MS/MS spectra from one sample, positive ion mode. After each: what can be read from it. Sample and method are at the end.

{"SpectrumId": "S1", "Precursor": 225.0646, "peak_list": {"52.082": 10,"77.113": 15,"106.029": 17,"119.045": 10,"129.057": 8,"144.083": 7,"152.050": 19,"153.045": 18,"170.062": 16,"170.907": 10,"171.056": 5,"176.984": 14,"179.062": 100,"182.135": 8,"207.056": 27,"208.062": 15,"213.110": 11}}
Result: [M+H]+ of C13H8N2O2, probably phenazine-1-carboxylic acid, O=C(O)c1cccc2nc3ccccc3nc12. (p = 0.71). RT 1.3 min.
Peak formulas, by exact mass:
106.029 C6H4NO+
152.050 C11H6N+ (loss of C2H3NO2)
171.056 C10H7N2O+ (loss of C3H2O)
179.062 C12H7N2+ (loss of CH2O2)
207.056 C13H7N2O+ (loss of H2O)
Ranked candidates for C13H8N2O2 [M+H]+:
phenazine-1-carboxylic acid, O=C(O)c1cccc2nc3ccccc3nc12 (71%)
none of these (29%)

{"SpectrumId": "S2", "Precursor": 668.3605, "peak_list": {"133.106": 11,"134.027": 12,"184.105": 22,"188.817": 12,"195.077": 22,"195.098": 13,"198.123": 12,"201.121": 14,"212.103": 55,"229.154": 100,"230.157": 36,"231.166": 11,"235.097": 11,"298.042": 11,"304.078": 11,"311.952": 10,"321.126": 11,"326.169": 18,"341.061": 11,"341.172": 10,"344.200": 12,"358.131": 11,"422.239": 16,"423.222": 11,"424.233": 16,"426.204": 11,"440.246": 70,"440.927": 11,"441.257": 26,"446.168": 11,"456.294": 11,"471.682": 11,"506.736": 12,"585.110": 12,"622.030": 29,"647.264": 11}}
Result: Ion C30H50N7O10+, likely [M+H]+ of C30H49N7O10; structure open. This scan alone may not settle the call. (p = 0.89). RT 3.6 min.
Peak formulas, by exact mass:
195.077 C9H11N2O3+
212.103 C9H14N3O3+
229.154 C11H21N2O3+

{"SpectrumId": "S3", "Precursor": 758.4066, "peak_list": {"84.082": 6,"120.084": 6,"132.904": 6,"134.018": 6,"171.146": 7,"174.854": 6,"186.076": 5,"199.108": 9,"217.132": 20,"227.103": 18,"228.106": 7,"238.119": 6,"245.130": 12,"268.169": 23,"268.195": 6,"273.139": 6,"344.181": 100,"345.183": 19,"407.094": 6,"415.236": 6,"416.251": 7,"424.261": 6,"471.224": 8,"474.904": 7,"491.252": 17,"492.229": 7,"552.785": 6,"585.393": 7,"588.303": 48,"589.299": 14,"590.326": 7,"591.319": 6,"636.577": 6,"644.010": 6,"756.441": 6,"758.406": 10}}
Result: Ion C37H56N7O10+, likely [M+H]+ of C37H55N7O10; structure open. This scan alone may not settle the call. (p = 0.82). RT 3.9 min.
Peak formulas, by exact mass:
84.082 C5H10N+
199.108 C9H15N2O3+
238.119 C11H16N3O3+
245.130 C14H17N2O2+
268.169 C18H22NO+
492.229 C19H34N5O10+
758.406 C37H56N7O10+ (precursor)
Ranked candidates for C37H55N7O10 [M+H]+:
CC(NC(=O)C(N)C(C)C)C(=O)N1CCCC1C(=O)NC(Cc1ccccc1)C(=O)N1CCCC1C(=O)NC(CCC(=O)O)C(=O)NC(C(=O)O)C(C)C (in silico) (18%)
none of these (82%)

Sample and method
Source given for the study: Homo sapiens
Acquired on: maXis
Study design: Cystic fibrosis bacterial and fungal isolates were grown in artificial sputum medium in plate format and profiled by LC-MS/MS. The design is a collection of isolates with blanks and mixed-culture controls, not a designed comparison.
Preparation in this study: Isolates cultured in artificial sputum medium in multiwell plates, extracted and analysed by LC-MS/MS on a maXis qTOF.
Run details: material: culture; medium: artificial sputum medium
Project: CF Strains ASM Media
Keywords: Cystic Fibrosis, isolates, pathogen
Accession: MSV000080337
